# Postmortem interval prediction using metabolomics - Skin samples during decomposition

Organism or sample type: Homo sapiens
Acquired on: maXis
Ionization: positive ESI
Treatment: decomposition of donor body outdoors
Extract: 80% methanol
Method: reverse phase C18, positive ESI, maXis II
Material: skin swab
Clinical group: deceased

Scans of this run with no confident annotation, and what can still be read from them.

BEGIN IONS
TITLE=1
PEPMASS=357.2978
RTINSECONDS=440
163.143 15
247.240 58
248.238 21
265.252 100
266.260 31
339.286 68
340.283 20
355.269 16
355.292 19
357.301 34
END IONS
The ion is C21H41O4+.
Assigned peaks: m/z 247.240 C18H31+ | m/z 265.252 C18H33O+ | m/z 339.286 C21H39O3+ | m/z 357.301 C21H41O4+ precursor

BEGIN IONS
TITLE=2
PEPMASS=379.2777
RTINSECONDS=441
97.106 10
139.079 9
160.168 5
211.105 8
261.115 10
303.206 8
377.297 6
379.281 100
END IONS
Ion formula probably C21H40NaO4+. Another ion of the same compound would help confirm this.

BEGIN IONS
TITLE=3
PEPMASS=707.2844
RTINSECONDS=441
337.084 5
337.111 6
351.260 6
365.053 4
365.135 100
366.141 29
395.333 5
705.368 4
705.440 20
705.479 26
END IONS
Tentatively Di(propylene glycol) dibenzoate, CC(COCC(C)OC(=O)c1ccccc1)OC(=O)c1ccccc1 or a related isomer (C20H22O5, [2M+Na]+). Another ion of the same compound would help confirm this.
Assigned peaks: m/z 365.053 C16H13O10+

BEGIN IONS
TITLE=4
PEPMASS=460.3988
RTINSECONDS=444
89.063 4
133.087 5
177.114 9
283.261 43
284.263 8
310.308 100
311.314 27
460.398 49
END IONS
Tentatively CCCCCCCCCCCCCCCCCC(=O)NCCOCCOCCOCCO or a related isomer (C26H53NO5, [M+H]+).
Chance of each structure for C26H53NO5 [M+H]+: 0.56 CCCCCCCCCCCCCCCCCC(=O)NCCOCCOCCOCCO | 0.44 other
Assigned peaks: m/z 283.261 C18H35O2+ | m/z 310.308 C20H40NO+ | m/z 460.398 C26H54NO5+ precursor

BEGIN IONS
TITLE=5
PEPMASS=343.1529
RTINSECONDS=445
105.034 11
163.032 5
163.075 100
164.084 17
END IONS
[M+H]+ of C20H22O5; best candidate, uncertain: Di(propylene glycol) dibenzoate, CC(COCC(C)OC(=O)c1ccccc1)OC(=O)c1ccccc1.
Chance of each structure for C20H22O5 [M+H]+: 0.60 Di(propylene glycol) dibenzoate, CC(COCC(C)OC(=O)c1ccccc1)OC(=O)c1ccccc1 | 0.11 2-(2-benzoyloxypropoxy)propyl benzoate, CC(COC(=O)c1ccccc1)OCC(C)OC(=O)c1ccccc1 | 0.10 3-(3-benzoyloxypropoxy)propyl benzoate, O=C(OCCCOCCCOC(=O)c1ccccc1)c1ccccc1 | 0.09 2-(1-benzoyloxypropan-2-yloxy)propyl benzoate, CC(COC(=O)c1ccccc1)OC(C)COC(=O)c1ccccc1 | 0.10 other
Assigned peaks: m/z 105.034 C7H5O+ | m/z 163.075 C10H11O2+

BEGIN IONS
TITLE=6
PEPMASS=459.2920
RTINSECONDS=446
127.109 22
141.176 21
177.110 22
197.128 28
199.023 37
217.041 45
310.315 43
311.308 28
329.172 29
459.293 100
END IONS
Ion formula probably C24H43O8+. A better scan would help confirm this. Some main peaks are unassigned, so the spectrum may be mixed.

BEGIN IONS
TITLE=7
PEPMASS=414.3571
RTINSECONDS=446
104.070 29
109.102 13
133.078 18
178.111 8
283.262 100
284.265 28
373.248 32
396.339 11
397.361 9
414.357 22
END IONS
Ion formula probably C24H48NO4+.
Assigned peaks: m/z 104.070 C4H10NO2+ | m/z 109.102 C8H13+ | m/z 283.262 C18H35O2+ | m/z 414.357 C24H48NO4+ precursor

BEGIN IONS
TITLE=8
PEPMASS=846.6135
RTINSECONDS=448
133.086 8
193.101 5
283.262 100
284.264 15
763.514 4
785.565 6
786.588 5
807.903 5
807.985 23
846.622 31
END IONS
Tentatively CCCCCCCCCCCCCCCC(=O)OCCOCCOCCOCCOCCOCCOCCOCCOCCOCCOCCOCCOCCO or a related isomer (C42H84O15, [M+NH4]+). A better scan would help confirm this.
Chance of each structure for C42H84O15 [M+NH4]+: 0.69 CCCCCCCCCCCCCCCC(=O)OCCOCCOCCOCCOCCOCCOCCOCCOCCOCCOCCOCCOCCO | 0.31 other
Assigned peaks: m/z 133.086 C6H13O3+ | m/z 193.101 C15H13+ | m/z 283.262 C18H35O2+ | m/z 785.565 C40H81O14+ | m/z 786.588 C40H84NO13+ | m/z 846.622 C42H88NO15+ precursor

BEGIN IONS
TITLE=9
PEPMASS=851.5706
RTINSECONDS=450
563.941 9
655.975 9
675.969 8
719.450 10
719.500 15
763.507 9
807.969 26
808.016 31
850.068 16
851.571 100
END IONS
Ion formula probably C42H84NaO15+. Another ion of the same compound would help confirm this.

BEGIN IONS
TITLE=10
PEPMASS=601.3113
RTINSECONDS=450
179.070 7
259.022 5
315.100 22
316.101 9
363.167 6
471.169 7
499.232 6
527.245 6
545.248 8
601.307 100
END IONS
Ion formula probably C28H51NaO10P+. A better scan would help confirm this.

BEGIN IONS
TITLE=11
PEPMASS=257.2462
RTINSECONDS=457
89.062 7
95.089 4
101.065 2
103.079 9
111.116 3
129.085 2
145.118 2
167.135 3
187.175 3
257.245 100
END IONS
The ion is C16H33O2+.

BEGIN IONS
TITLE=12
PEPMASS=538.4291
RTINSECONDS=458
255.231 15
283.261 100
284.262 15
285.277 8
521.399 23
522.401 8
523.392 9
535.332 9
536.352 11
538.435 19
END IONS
Tentatively CCCCCCCCCCCCCCCC(=O)OCCOCCOCCOCCOCCOCCO or a related isomer (C28H56O8, [M+NH4]+). A better scan would help confirm this.
Chance of each structure for C28H56O8 [M+NH4]+: 0.64 CCCCCCCCCCCCCCCC(=O)OCCOCCOCCOCCOCCOCCO | 0.36 other
Assigned peaks: m/z 255.231 C16H31O2+ | m/z 283.261 C18H35O2+ | m/z 285.277 C18H37O2+ | m/z 521.399 C28H57O8+ | m/z 538.435 C28H60NO8+ precursor

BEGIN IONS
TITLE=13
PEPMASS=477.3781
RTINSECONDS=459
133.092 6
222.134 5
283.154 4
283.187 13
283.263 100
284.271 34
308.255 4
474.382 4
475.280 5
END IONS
Ion formula probably C26H53O7+. Another ion of the same compound would help confirm this.
Assigned peaks: m/z 283.263 C18H35O2+

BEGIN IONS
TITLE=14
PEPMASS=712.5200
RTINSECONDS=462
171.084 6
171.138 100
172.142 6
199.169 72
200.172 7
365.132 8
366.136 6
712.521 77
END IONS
[M+NH4]+ of C36H70O12; best candidate, uncertain: CCCCCCCCCC(=O)OCCOCCOCCOCCOCCOCCOCCOCCOCCOC(=O)CCCCCCC.
Chance of each structure for C36H70O12 [M+NH4]+: 0.63 CCCCCCCCCC(=O)OCCOCCOCCOCCOCCOCCOCCOCCOCCOC(=O)CCCCCCC | 0.14 CCCCCCCCCC(=O)OCCOCCOCCOCCOCCOCCOCCOCCOCCOC(=O)C(CC)CCCC | 0.03 CCCCCCCCCCCC(=O)OCCOCCOCCOCCOCCOCCOCCOCCOCCOC(=O)CCCCC | 0.20 other
Assigned peaks: m/z 171.138 C10H19O2+ | m/z 199.169 C12H23O2+ | m/z 712.521 C36H74NO12+ precursor

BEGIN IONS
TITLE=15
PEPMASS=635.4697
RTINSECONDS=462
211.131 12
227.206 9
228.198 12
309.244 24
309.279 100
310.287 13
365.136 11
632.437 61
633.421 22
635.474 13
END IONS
Tentatively CCCCCCCCC=CCCCCCCCC(=O)OCCOCCOCCOCCOCCOCCOCCOCCO or a related isomer (C34H66O10, [M+H]+). A better scan would help confirm this.
Chance of each structure for C34H66O10 [M+H]+: 0.58 CCCCCCCCC=CCCCCCCCC(=O)OCCOCCOCCOCCOCCOCCOCCOCCO | 0.42 other
Assigned peaks: m/z 211.131 C12H19O3+ | m/z 309.244 C19H33O3+ | m/z 309.279 C20H37O2+ | m/z 635.474 C34H67O10+ precursor

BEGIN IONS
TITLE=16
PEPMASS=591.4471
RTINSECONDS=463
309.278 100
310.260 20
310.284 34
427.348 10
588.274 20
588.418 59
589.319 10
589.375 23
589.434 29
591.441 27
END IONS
Ion formula probably C32H63O9+. A better scan would help confirm this.

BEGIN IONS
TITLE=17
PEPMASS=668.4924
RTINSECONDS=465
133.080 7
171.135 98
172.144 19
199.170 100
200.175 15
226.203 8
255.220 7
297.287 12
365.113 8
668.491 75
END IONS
The ion is C34H70NO11+. A better scan would help confirm this.

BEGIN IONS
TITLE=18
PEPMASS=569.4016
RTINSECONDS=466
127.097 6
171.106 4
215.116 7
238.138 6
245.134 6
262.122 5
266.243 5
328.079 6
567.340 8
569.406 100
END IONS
The ion is C30H58NaO8+. Another ion of the same compound would help confirm this.

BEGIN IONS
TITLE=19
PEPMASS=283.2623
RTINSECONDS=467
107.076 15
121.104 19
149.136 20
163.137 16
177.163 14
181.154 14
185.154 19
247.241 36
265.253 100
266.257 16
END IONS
Likely the lipid FA 18:1 (C18H34O2, [M+H]+).
Assigned peaks: m/z 185.154 C11H21O2+ | m/z 247.241 C18H31+ | m/z 265.253 C18H33O+

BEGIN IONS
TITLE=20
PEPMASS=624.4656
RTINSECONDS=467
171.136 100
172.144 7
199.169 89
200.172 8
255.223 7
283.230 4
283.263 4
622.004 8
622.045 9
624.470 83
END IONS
The ion is C32H66NO10+. A better scan would help confirm this.

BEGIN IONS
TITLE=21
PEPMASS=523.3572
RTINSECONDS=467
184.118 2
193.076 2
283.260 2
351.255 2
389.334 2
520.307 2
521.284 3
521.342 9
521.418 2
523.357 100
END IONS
The ion is C28H52NaO7+. Another ion of the same compound would help confirm this.

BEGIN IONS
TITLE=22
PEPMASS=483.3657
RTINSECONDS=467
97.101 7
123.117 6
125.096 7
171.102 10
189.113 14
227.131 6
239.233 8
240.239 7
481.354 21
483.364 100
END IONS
Ion formula probably C28H51O6+. Another ion of the same compound would help confirm this.

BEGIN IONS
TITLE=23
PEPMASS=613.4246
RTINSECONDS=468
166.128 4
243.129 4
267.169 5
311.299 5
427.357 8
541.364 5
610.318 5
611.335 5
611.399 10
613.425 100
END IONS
Formula: undetermined. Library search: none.

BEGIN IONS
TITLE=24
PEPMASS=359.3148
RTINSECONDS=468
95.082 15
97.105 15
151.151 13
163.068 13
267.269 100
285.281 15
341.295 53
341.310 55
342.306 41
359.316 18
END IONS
A weak lead: MG 18:0, C21H42O4, [M+H]+. Some main peaks are unassigned, so the spectrum may be mixed.

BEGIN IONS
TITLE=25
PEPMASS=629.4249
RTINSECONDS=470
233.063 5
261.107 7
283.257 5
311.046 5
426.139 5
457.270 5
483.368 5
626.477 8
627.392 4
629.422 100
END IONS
Ion formula probably C32H62NaO10+. Another ion of the same compound would help confirm this.

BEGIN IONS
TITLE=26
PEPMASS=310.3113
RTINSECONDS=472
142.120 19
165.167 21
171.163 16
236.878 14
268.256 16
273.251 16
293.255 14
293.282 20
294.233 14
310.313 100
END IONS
Ion formula probably C20H40NO+. A better scan would help confirm this.

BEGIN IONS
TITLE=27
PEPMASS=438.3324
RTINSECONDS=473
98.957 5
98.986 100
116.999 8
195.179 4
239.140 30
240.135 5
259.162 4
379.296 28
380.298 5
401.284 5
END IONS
Ion formula probably C22H49NO5P+.
Assigned peaks: m/z 239.140 C10H24O4P+ | m/z 240.135 C9H23NO4P+ | m/z 379.296 C20H44O4P+

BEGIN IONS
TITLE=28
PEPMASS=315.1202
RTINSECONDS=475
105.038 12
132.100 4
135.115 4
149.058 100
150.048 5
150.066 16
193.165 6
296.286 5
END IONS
The ion is C18H19O5+. A better scan would help confirm this. Some main peaks are unassigned, so the spectrum may be mixed.

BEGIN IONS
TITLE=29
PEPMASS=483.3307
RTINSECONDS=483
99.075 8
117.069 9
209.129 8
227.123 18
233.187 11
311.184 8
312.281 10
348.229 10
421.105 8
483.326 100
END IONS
Formula: undetermined. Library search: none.

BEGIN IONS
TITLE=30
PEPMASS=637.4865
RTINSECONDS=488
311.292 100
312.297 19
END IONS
Ion formula probably C34H69O10+. Another ion of the same compound would help confirm this.
Assigned peaks: m/z 311.292 C20H39O2+

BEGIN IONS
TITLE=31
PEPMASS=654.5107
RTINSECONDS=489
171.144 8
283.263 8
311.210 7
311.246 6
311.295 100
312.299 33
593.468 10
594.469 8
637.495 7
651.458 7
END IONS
Ion formula probably C34H72NO10+. A better scan would help confirm this.
Chance of each structure for C34H68O10 [M+NH4]+: 0.30 CCCCCCCCCCCCCCCCCC(=O)OCCOCCOCCOCCOCCOCCOCCOCCO | 0.70 other
Assigned peaks: m/z 283.263 C18H35O2+ | m/z 311.295 C20H39O2+ | m/z 593.468 C32H65O9+ | m/z 637.495 C34H69O10+

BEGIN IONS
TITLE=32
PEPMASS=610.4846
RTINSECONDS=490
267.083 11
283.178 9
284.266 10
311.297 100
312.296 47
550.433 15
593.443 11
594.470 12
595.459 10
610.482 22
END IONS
Ion formula probably C32H68NO9+. Another ion of the same compound would help confirm this.
Assigned peaks: m/z 311.297 C20H39O2+ | m/z 550.433 C29H60NO8+

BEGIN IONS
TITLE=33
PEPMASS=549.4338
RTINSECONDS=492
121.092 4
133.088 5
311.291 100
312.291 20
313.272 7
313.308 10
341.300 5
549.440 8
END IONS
Ion formula probably C30H61O8+. Another ion of the same compound would help confirm this. Some main peaks are unassigned, so the spectrum may be mixed.

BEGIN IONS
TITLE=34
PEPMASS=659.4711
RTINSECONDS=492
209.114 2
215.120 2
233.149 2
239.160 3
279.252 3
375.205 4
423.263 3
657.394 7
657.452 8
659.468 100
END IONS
Ion formula probably C34H68NaO10+. Another ion of the same compound would help confirm this.
